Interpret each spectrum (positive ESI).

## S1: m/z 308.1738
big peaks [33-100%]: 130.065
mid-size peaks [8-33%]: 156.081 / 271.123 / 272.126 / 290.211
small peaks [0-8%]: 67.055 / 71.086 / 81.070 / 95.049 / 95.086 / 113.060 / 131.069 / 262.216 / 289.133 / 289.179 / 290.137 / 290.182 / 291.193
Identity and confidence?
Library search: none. No formula scored well. Small ions: 156.081 C11H10N+, 130.065 C9H8N+. Observed at 211 s.

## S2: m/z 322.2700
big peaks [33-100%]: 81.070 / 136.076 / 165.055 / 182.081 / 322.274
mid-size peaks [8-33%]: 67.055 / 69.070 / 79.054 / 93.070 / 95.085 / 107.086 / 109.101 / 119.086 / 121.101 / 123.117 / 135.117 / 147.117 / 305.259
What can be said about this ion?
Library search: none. No formula scored well. Small ions: 121.101 C9H13+, 119.086 C9H11+, 109.101 C8H13+, 107.086 C8H11+, 95.085 C7H11+, 93.070 C7H9+, 81.070 C6H9+, 79.054 C6H7+, 69.070 C5H9+, 67.055 C5H7+. Observed at 203 s.

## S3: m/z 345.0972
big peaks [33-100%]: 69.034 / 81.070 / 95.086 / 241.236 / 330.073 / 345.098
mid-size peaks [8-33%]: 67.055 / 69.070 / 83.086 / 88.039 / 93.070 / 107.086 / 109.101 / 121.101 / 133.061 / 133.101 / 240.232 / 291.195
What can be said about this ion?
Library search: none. No formula scored well. Small ions: 133.101 C10H13+, 121.101 C9H13+, 109.101 C8H13+, 107.086 C8H11+, 95.086 C7H11+, 93.070 C7H9+, 88.039 C3H6NO2+, 83.086 C6H11+, 81.070 C6H9+, 69.070 C5H9+, 69.034 C4H5O+, 67.055 C5H7+. Observed at 204 s.

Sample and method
Source given for the study: environmental samples
Acquired on: Q Exactive
Study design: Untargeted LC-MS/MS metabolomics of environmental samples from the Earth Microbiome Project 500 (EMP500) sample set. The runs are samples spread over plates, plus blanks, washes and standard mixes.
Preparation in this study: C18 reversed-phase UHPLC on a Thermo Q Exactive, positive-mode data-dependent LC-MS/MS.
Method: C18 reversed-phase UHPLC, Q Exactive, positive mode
Study: EMP 500 Metabolomics
Tags: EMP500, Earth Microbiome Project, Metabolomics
